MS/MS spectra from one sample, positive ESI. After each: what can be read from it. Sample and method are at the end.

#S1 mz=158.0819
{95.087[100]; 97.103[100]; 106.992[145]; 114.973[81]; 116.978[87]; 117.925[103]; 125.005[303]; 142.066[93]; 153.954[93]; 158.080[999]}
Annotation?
Ion formula probably C7H12NO3+. A better scan would help confirm this. Retention 49 s.

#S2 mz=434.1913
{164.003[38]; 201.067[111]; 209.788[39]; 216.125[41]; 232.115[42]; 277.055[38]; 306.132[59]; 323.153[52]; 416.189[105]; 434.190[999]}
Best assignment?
Ion formula probably C25H28N3O2S+. A better scan would help confirm this. Retention 49 s.

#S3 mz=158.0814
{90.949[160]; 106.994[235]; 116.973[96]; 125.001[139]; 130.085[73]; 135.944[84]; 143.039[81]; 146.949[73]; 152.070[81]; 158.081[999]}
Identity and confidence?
Ion formula probably C7H12NO3+. A better scan would help confirm this. Retention 51 s.

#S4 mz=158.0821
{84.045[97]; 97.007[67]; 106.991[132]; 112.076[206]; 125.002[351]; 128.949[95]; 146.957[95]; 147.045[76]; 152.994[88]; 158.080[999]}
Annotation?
Losses from the precursor: CH2O2 to 112.076. Small ions: 112.076 C6H10NO+. Retention 53 s.

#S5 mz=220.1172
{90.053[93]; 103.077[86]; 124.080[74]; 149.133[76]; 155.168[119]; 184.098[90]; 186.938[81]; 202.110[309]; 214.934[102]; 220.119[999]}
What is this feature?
Ion formula probably C9H18NO5+. Retention 56 s.

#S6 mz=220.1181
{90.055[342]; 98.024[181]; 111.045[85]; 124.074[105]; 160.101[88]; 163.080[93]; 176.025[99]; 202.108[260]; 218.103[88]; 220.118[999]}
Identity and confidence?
Tentatively pantothenic acid, CC(C)(CO)C(O)C(=O)NCCC(=O)O or a related isomer (C9H17NO5, [M+H]+). Retention 57 s.

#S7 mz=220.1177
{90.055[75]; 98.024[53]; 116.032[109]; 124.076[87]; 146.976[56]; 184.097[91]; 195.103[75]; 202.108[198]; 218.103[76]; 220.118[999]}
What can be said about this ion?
Tentatively pantothenic acid, CC(C)(CO)C(O)C(=O)NCCC(=O)O or a related isomer (C9H17NO5, [M+H]+). Confidence 0.55. Retention 58 s.
Peak formulas, by exact mass: m/z 220.118 C9H18NO5+ (precursor) | m/z 202.108 C9H16NO4+ (H2O lost) | m/z 184.097 C9H14NO3+ (2 H2O lost) | m/z 124.076 C7H10NO+ (C2H8O4 lost) | m/z 98.024 C4H4NO2+ | m/z 90.055 C3H8NO2+
Structure candidates for C9H17NO5 [M+H]+, most likely first: 33% pantothenic acid, CC(C)(CO)C(O)C(=O)NCCC(=O)O | 67% something else

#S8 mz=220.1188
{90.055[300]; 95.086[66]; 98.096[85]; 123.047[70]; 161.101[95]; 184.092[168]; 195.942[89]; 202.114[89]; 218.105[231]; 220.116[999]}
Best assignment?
The ion is C9H18NO5+. A better scan would help confirm this. Retention 59 s.

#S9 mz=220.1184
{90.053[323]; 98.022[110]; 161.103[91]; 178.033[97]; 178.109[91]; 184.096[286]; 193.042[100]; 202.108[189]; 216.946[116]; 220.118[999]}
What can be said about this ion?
The ion is C9H18NO5+. Retention 60 s.

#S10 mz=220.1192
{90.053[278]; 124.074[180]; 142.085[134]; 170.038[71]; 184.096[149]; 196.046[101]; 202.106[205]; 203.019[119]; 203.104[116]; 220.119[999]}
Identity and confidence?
No annotation. Retention 64 s.

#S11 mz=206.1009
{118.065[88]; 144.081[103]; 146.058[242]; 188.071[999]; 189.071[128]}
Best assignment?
Tentatively Tryptophan, NC(Cc1c[nH]c2ccccc12)C(=O)O (C11H12N2O2, [M+H]+). The selected precursor is its M+1 isotope peak. Confidence 0.67. Retention 95 s.

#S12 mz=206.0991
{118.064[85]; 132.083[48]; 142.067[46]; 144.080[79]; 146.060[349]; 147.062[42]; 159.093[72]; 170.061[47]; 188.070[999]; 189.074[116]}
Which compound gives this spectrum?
Small ions: 144.080 C10H10N+, 118.064 C8H8N+. Retention 101 s.

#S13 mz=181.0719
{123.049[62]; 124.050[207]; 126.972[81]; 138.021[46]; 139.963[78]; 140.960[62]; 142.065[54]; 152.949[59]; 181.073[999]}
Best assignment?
Tentatively Theophylline, Cn1c(=O)c2[nH]cnc2n(C)c1=O (C7H8N4O2, [M+H]+). Retention 104 s.

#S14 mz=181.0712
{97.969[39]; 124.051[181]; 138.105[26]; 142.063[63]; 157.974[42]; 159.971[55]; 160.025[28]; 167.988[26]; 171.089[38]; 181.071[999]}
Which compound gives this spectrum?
The ion is C7H9N4O2+. A better scan would help confirm this. Retention 109 s.

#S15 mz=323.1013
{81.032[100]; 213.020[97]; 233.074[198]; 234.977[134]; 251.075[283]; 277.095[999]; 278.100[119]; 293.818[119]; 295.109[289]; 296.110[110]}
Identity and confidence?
Ion formula probably C18H15N2O4+. A better scan would help confirm this. Retention 113 s.

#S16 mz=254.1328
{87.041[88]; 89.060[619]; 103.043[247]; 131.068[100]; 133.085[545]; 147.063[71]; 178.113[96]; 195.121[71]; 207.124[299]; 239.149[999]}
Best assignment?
Small ions: 89.060 C4H9O2+. Possible markers: 89.060 (polyethylene glycol unit). Retention 113 s.

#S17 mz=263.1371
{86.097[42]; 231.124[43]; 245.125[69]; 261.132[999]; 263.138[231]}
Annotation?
Ion formula probably C12H20N2NaO3+. This ion alone may not settle the call. Retention 113 s.

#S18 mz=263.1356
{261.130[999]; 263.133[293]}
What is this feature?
Ion formula probably C12H20N2NaO3+. This ion alone may not settle the call. Retention 114 s.

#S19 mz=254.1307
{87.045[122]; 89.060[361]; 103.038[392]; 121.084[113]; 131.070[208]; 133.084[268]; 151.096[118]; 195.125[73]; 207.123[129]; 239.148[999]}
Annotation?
No annotation. Retention 114 s.

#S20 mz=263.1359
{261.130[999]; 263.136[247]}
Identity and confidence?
Ion formula probably C12H20N2NaO3+. This ion alone may not settle the call. Retention 115 s.

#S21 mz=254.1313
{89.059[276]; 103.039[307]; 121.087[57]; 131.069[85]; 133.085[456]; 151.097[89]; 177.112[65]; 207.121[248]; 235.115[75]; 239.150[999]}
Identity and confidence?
Not annotated. Retention 116 s.

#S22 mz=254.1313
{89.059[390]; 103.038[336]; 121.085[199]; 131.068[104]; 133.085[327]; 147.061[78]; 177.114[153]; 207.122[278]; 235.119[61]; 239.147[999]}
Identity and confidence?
No confident match or formula. Retention 117 s.

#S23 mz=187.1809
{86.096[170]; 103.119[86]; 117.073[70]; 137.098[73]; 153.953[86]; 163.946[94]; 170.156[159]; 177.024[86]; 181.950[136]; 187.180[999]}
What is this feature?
The ion is C10H23N2O+. A better scan would help confirm this. Retention 118 s.

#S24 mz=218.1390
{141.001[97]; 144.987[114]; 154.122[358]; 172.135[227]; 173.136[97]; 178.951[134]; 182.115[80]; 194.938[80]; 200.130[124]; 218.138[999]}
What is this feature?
Ion formula probably C10H20NO4+. Retention 123 s.

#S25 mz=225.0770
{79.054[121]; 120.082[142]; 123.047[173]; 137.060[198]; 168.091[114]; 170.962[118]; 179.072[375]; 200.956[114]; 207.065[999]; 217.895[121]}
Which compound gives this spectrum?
Losses from the precursor: H2O to 207.065, CH2O2 to 179.072. Small ions: 137.060 C8H9O2+, 79.054 C6H7+. Retention 123 s.

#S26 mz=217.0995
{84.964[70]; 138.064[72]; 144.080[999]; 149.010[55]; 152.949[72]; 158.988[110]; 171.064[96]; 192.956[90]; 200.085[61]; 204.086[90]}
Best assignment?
No annotation. Retention 127 s.

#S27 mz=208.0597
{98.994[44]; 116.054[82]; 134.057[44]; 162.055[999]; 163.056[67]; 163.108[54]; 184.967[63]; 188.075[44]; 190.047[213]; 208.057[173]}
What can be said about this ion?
C10H10NO4+; most likely C10H9NO4 as [M+H]+. No structure assigned. A better scan would help confirm this. Confidence 0.89. Retention 129 s.
Peak formulas, by exact mass: m/z 162.055 C9H8NO2+ (CH2O2 lost)
Structure candidates for C10H9NO4 [M+H]+, most likely first: 11% 2-(7-hydroxy-2-oxo-1,3-dihydroindol-3-yl)acetic acid, O=C(O)CC1C(=O)Nc2c(O)cccc21 | 4% 2-(6-hydroxy-2-oxo-1,3-dihydroindol-3-yl)acetic acid, O=C(O)CC1C(=O)Nc2cc(O)ccc21 | 85% something else

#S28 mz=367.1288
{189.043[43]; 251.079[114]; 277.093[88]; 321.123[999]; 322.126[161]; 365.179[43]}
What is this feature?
C20H19N2O5+; most likely C20H18N2O5 as [M+H]+. No structure assigned. A better scan would help confirm this. Confidence 0.74. Retention 132 s.
Peak formulas, by exact mass: m/z 321.123 C19H17N2O3+ (CH2O2 lost) | m/z 251.079 C12H13NO5+•

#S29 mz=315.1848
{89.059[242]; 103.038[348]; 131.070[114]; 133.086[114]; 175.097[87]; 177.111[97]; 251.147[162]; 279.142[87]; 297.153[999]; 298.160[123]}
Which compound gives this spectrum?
Probably not a sample metabolite as such: magnesium adduct ion, MgC15H31O3S+. Confidence 0.50. Retention 134 s.

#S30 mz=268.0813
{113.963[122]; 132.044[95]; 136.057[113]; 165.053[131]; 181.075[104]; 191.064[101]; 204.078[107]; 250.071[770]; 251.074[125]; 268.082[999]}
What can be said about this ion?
Losses from the precursor: H2O to 250.071. Formula candidates: C12H14NO6+ 0.82. If right, neutral C12H13NO6, [M+H]+. Assuming C12H14NO6+: assigned ions: 250.071 C12H12NO5+, 132.044 C8H6NO+. Retention 134 s.

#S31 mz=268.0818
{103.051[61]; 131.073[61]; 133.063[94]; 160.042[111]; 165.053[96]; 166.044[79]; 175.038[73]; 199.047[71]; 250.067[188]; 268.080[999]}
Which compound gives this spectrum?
Not annotated. Retention 135 s.

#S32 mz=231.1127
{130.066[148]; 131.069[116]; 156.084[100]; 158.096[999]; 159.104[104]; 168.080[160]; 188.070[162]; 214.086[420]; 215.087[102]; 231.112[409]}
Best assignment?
Tentatively Tetrahydroharman-3-carboxylic acid, CC1NC(C(=O)O)Cc2c1[nH]c1ccccc21 or a related isomer (C13H14N2O2, [M+H]+). Confidence 0.56. Retention 136 s.
Peak formulas, by exact mass: m/z 231.112 C13H15N2O2+ (precursor) | m/z 214.086 C13H12NO2+ (NH3 lost) | m/z 188.070 C11H10NO2+ (C2H5N lost) | m/z 168.080 C12H10N+ (CH5NO2 lost) | m/z 159.104 C11H13N+• | m/z 158.096 C11H12N+ (C2H3NO2 lost) | m/z 130.066 C9H8N+
Structure candidates for C13H14N2O2 [M+H]+, most likely first: 44% Tetrahydroharman-3-carboxylic acid, CC1NC(C(=O)O)Cc2c1[nH]c1ccccc21 | 56% something else

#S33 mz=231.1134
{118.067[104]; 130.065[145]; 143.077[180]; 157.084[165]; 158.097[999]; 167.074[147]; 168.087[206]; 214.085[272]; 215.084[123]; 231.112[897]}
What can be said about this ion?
Tentatively Tetrahydroharman-3-carboxylic acid, CC1NC(C(=O)O)Cc2c1[nH]c1ccccc21 or a related isomer (C13H14N2O2, [M+H]+). Confidence 0.58. Retention 137 s.
Peak formulas, by exact mass: m/z 231.112 C13H15N2O2+ (precursor) | m/z 214.085 C13H12NO2+ (NH3 lost) | m/z 158.097 C11H12N+ (C2H3NO2 lost) | m/z 130.065 C9H8N+
Structure candidates for C13H14N2O2 [M+H]+, most likely first: 45% Tetrahydroharman-3-carboxylic acid, CC1NC(C(=O)O)Cc2c1[nH]c1ccccc21 | 14% N-[2-(2-methyl-1H-indol-3-yl)ethyl]-2-oxoacetamide, Cc1[nH]c2ccccc2c1CCNC(=O)C=O | 41% something else

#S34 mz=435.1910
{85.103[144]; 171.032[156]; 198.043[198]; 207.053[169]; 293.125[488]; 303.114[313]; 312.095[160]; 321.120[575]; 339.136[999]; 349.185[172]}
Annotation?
Ion formula probably C25H27N2O5+. Retention 138 s.

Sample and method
Species: Homo sapiens
MS platform: maXis
Study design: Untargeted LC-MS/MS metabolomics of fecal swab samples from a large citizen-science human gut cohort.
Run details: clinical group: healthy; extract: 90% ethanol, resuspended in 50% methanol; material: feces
Data set: AmericanGut3K dataset
Accession: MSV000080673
